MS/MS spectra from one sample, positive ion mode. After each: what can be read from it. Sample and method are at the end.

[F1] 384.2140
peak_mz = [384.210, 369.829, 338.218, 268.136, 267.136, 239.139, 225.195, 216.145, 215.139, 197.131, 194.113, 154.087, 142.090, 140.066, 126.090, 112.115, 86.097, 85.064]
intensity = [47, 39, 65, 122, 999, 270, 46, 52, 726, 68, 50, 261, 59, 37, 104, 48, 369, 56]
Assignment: Tentative composition C18H30N3O6+. A better scan would help confirm this. Eluted at 176 s.
Fragment ions: m/z 85.064 C5H9O+; m/z 86.097 C5H12N+; m/z 154.087 C8H12NO2+; m/z 194.113 C6H16N3O4+; m/z 215.139 C10H19N2O3+; m/z 225.195 C13H25N2O+; m/z 239.139 C12H19N2O3+; m/z 384.210 precursor

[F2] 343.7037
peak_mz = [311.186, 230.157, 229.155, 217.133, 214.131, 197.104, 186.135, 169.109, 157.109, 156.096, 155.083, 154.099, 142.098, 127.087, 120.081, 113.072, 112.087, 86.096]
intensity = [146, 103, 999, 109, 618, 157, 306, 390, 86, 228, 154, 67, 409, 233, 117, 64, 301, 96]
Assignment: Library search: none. No confident formula. By mass alone: 113.072 C5H9N2O+, 86.096 C5H12N+. Eluted at 153 s.

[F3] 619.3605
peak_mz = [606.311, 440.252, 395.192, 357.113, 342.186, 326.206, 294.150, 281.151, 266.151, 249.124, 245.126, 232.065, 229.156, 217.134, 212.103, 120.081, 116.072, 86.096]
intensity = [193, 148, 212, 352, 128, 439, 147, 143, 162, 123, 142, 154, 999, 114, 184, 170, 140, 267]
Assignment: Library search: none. No confident formula. By mass alone: 86.096 C5H12N+. Often a marker: 86.096 (leucine or isoleucine immonium); isomers are possible. Eluted at 174 s.

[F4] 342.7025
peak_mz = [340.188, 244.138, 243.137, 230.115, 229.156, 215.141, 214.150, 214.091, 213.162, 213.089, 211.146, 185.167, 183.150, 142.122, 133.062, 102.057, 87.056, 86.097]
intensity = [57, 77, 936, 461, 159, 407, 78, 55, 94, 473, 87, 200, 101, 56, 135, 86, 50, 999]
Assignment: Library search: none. No confident formula. By mass alone: 87.056 C3H7N2O+, 86.097 C5H12N+. Often a marker: 86.097 (leucine or isoleucine immonium); isomers are possible. Eluted at 151 s.

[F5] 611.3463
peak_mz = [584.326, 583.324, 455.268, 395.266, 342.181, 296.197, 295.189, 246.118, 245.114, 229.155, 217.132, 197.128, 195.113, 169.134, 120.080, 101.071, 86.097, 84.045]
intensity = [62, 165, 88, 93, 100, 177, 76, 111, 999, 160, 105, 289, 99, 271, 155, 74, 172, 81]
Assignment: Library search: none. No confident formula. By mass alone: 101.071 C4H9N2O+, 86.097 C5H12N+, 84.045 C4H6NO+. Often a marker: 86.097 (leucine or isoleucine immonium); isomers are possible. Eluted at 170 s.

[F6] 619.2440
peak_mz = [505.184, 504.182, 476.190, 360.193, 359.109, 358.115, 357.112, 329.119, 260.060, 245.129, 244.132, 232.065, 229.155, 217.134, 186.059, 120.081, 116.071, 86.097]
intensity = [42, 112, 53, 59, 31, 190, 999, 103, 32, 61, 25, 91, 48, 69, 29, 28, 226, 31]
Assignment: Ion C29H39N4O9S+, likely [M+H]+ of C29H38N4O9S; structure open. Eluted at 176 s.
Fragment ions: m/z 116.071 C5H10NO2+; m/z 217.134 C13H17N2O+; m/z 229.155 C11H21N2O3+; m/z 245.129 C14H17N2O2+; m/z 357.112 C15H21N2O6S+; m/z 504.182 C24H30N3O7S+

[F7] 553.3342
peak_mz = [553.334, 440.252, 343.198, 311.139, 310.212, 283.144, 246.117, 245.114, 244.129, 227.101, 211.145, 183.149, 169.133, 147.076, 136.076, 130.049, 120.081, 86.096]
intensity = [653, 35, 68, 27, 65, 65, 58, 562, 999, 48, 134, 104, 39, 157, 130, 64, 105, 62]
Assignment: Tentatively CC(C)CC(N)C(=O)N1CCCC1C(=O)NC(C(=O)N1CCCC1C(=O)NC(CCC(N)=O)C(=O)O)C(C)C or a related isomer (C26H44N6O7, [M+H]+). Eluted at 144 s.
Structure candidates for C26H44N6O7 [M+H]+, most likely first: CC(C)CC(N)C(=O)N1CCCC1C(=O)NC(C(=O)N1CCCC1C(=O)NC(CCC(N)=O)C(=O)O)C(C)C (0.58); CCC(C)C(N)C(=O)N1CCCC1C(=O)NC(C(=O)N1CCCC1C(=O)NC(CCC(N)=O)C(=O)O)C(C)C (in silico) (0.05); something else (0.37)
Fragment ions: m/z 86.096 C5H12N+; m/z 130.049 C5H8NO3+; m/z 136.076 C8H10NO+; m/z 147.076 C5H11N2O3+; m/z 183.149 C10H19N2O+; m/z 211.145 C11H19N2O2+; m/z 244.129 C10H18N3O4+; m/z 283.144 C17H19N2O2+; m/z 310.212 C16H28N3O3+; m/z 343.198 C15H27N4O5+; m/z 553.334 precursor

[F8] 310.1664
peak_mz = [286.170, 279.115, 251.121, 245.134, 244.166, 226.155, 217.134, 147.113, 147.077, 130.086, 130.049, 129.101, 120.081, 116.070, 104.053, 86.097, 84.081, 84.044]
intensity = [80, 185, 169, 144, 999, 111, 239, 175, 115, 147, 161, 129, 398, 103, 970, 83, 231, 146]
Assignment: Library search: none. No confident formula. By mass alone: 116.070 C5H10NO2+, 86.097 C5H12N+, 84.081 C5H10N+. Often a marker: 84.081 (lysine or pipecolate immonium); isomers are possible. Eluted at 143 s.

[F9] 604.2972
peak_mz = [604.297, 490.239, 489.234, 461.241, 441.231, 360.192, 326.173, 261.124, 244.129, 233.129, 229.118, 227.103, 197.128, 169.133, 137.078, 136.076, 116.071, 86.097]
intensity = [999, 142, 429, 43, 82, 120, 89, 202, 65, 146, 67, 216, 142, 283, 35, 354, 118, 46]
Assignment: [M+H]+ of C29H41N5O9; probably beta-casochemotide-1, CC(C)C(NC(=O)C1CCCN1C(=O)C(N)Cc1ccc(O)cc1)C(=O)NC(CCC(=O)O)C(=O)N1CCCC1C(=O)O or a near isomer. Class: Polypeptides. Eluted at 144 s.
Structure candidates for C29H41N5O9 [M+H]+, most likely first: beta-casochemotide-1, CC(C)C(NC(=O)C1CCCN1C(=O)C(N)Cc1ccc(O)cc1)C(=O)NC(CCC(=O)O)C(=O)N1CCCC1C(=O)O (0.71); something else (0.29)
Fragment ions: m/z 86.097 C5H12N+; m/z 116.071 C5H10NO2+; m/z 136.076 C8H10NO+; m/z 169.133 C9H17N2O+; m/z 197.128 C10H17N2O2+; m/z 227.103 C10H15N2O4+; m/z 229.118 C10H17N2O4+; m/z 233.129 C13H17N2O2+; m/z 244.129 C10H18N3O4+; m/z 261.124 C14H17N2O3+; m/z 360.192 C19H26N3O4+; m/z 489.234 C24H33N4O7+; m/z 604.297 precursor

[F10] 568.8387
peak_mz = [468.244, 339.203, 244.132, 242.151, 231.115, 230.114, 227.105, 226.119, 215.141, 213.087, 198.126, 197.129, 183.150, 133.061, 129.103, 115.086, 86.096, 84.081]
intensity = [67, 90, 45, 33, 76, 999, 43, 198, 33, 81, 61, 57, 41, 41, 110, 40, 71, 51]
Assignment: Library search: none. No confident formula. By mass alone: 129.103 C6H13N2O+, 86.096 C5H12N+, 84.081 C5H10N+. Eluted at 154 s.

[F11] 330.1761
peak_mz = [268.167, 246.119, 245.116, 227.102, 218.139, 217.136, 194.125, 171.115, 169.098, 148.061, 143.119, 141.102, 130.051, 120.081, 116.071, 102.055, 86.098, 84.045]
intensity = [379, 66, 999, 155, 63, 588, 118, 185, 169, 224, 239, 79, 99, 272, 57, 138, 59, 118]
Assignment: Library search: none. No confident formula. By mass alone: 116.071 C5H10NO2+, 102.055 C4H8NO2+, 86.098 C5H12N+, 84.045 C4H6NO+. Eluted at 151 s.

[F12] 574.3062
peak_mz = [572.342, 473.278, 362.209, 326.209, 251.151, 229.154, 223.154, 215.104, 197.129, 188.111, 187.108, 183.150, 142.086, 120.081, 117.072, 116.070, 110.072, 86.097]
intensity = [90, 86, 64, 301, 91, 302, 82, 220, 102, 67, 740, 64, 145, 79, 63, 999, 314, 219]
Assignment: Tentative composition C25H44N5O10+. The call may need more than this one scan. Eluted at 165 s.
Fragment ions: m/z 86.097 C5H12N+; m/z 110.072 C5H8N3+; m/z 116.070 C5H10NO2+; m/z 142.086 C7H12NO2+; m/z 183.150 C10H19N2O+; m/z 187.108 C8H15N2O3+; m/z 197.129 C10H17N2O2+; m/z 215.104 C9H15N2O4+; m/z 229.154 C11H21N2O3+

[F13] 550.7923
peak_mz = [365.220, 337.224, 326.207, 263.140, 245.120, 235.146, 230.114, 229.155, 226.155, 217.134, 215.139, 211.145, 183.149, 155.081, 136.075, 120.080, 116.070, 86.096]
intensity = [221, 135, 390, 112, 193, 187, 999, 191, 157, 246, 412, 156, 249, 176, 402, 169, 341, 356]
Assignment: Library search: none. No confident formula. By mass alone: 116.070 C5H10NO2+, 86.096 C5H12N+. Often a marker: 86.096 (leucine or isoleucine immonium); isomers are possible. Eluted at 164 s.

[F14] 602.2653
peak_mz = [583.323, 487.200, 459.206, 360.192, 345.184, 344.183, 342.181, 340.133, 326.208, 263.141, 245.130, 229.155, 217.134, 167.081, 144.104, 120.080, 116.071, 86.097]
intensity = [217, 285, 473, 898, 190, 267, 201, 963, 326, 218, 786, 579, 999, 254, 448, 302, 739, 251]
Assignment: Ion C29H40N5O7S+, likely [M+H]+ of C29H39N5O7S; structure open. A better scan would help confirm this. Eluted at 171 s.
Structure candidates for C29H39N5O7S [M+H]+, most likely first: CSCCC(NC(=O)C1CCC(=O)N1)C(=O)N1CCCC1C(=O)NC(Cc1ccccc1)C(=O)N1CCCC1C(=O)O (in silico) (0.19); something else (0.81)
Fragment ions: m/z 86.097 C5H12N+; m/z 116.071 C5H10NO2+; m/z 167.081 C8H11N2O2+; m/z 217.134 C13H17N2O+; m/z 229.155 C11H21N2O3+; m/z 245.130 C14H17N2O2+; m/z 326.208 C16H28N3O4+; m/z 340.133 C15H22N3O4S+

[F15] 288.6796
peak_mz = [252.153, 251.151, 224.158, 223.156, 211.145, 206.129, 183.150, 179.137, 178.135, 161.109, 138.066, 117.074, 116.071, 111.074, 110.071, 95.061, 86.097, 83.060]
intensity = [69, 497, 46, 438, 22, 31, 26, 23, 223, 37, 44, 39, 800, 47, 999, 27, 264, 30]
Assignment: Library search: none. No confident formula. By mass alone: 86.097 C5H12N+. Often a marker: 86.097 (leucine or isoleucine immonium); isomers are possible. Eluted at 146 s.

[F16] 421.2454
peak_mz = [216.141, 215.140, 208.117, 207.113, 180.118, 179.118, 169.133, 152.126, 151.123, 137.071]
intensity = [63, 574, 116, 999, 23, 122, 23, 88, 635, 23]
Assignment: Ion C21H33N4O5+, likely [M+H]+ of C21H32N4O5; structure open. Class: Carboxylic acids and derivatives. Eluted at 175 s.
Fragment ions: m/z 151.123 C9H15N2+; m/z 179.118 C10H15N2O+; m/z 207.113 C11H15N2O2+; m/z 215.140 C10H19N2O3+

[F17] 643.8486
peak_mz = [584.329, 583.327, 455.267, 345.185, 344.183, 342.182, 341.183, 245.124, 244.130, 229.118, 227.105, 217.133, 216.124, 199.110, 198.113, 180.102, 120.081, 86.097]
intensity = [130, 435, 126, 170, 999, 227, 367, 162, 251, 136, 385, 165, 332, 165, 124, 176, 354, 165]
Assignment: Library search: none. No confident formula. By mass alone: 86.097 C5H12N+. Often a marker: 86.097 (leucine or isoleucine immonium); isomers are possible. Eluted at 166 s.

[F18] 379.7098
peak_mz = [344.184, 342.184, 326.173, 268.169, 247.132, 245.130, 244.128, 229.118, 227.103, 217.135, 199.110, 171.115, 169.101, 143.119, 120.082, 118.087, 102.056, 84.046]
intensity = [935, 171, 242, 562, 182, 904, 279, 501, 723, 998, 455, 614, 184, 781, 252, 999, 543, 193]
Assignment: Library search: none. No confident formula. By mass alone: 118.087 C5H12NO2+, 102.056 C4H8NO2+. Eluted at 161 s.

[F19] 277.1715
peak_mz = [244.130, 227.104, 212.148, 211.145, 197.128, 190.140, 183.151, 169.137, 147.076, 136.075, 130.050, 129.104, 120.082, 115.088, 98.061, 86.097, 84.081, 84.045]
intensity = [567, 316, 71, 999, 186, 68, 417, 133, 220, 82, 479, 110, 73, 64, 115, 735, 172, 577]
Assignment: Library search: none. No confident formula. By mass alone: 115.088 C5H11N2O+, 98.061 C5H8NO+, 86.097 C5H12N+, 84.081 C5H10N+, 84.045 C4H6NO+. Often a marker: 86.097 (leucine or isoleucine immonium), 84.081 (lysine or pipecolate immonium), 84.045 (glutamate or glutamine fragment); isomers are possible. Eluted at 143 s.

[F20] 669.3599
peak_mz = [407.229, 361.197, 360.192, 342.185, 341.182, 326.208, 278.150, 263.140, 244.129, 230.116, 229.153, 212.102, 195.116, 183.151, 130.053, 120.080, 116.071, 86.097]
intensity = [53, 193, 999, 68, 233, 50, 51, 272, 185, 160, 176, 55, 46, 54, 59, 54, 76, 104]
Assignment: Tentative composition C32H50N6NaO8+. This ion alone may not settle the call. Eluted at 172 s.
Fragment ions: m/z 86.097 C5H12N+; m/z 116.071 C5H10NO2+; m/z 195.116 C15H15+; m/z 212.102 C9H14N3O3+; m/z 229.153 C9H22N2NaO3+; m/z 230.116 C12H17NNaO2+

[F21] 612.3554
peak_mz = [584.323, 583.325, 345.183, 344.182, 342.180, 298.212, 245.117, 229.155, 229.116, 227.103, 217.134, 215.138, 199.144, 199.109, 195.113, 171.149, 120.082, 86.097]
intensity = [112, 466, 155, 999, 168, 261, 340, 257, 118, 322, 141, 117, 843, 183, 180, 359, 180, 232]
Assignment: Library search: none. No confident formula. Losses from the precursor: C2H4 to 584.323. By mass alone: 86.097 C5H12N+. Often a marker: 86.097 (leucine or isoleucine immonium); isomers are possible. Eluted at 172 s.

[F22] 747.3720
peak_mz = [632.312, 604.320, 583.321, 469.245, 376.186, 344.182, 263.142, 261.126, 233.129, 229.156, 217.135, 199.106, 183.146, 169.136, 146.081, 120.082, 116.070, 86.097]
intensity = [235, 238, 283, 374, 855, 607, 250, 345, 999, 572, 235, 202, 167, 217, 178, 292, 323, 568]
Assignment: Ion C39H51N6O9+, likely [M+H]+ of C39H50N6O9; structure open. A better scan would help confirm this. Eluted at 177 s.
Fragment ions: m/z 86.097 C5H12N+; m/z 116.070 C5H10NO2+; m/z 146.081 C6H12NO3+; m/z 199.106 C7H13N5O2+•; m/z 217.135 C13H17N2O+; m/z 229.156 C11H21N2O3+; m/z 233.129 C13H17N2O2+; m/z 261.126 C19H17O+; m/z 263.142 C19H19O+; m/z 344.182 C15H26N3O6+; m/z 376.186 C19H26N3O5+

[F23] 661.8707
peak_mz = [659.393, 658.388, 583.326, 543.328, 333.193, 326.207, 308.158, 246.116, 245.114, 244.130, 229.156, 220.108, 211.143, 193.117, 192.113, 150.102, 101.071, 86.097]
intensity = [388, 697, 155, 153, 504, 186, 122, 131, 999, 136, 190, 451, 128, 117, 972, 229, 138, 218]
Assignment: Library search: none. No confident formula. By mass alone: 101.071 C4H9N2O+, 86.097 C5H12N+. Often a marker: 86.097 (leucine or isoleucine immonium); isomers are possible. Eluted at 170 s.

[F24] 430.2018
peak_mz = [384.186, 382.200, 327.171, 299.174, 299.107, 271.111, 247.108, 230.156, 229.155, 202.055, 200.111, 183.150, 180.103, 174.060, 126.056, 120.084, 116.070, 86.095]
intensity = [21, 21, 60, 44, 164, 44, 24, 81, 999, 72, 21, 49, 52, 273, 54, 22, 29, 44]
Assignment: Ion C19H32N3O6S+, likely [M+H]+ of C19H31N3O6S; structure open. Class: Carboxylic acids and derivatives. Eluted at 175 s.
Fragment ions: m/z 174.060 C7H12NO2S+; m/z 180.103 C10H14NO2+; m/z 183.150 C10H19N2O+; m/z 229.155 C11H21N2O3+; m/z 271.111 C12H19N2O3S+; m/z 299.107 C13H19N2O4S+; m/z 299.174 C18H23N2O2+; m/z 327.171 C19H23N2O3+

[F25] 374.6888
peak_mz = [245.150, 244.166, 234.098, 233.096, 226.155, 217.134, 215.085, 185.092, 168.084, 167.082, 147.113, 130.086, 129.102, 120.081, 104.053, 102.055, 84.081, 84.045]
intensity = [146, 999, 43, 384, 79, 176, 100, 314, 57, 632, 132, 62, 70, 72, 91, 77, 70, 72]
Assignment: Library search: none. No confident formula. By mass alone: 102.055 C4H8NO2+, 84.081 C5H10N+, 84.045 C4H6NO+. Eluted at 145 s.

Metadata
Organism listed for the study: Homo sapiens
Mass spectrometer: maXis
Sample metadata: medium: tryptic soy broth; setting: aerobic; strain: Klebsiella pneumoniae subsp. pneumoniae WGLW3; extract: SPE, 100% methanol elution; material: culture supernatant; method: C18 reverse phase, positive ESI, maXis Impact HD
Dataset: HMP cultures full set
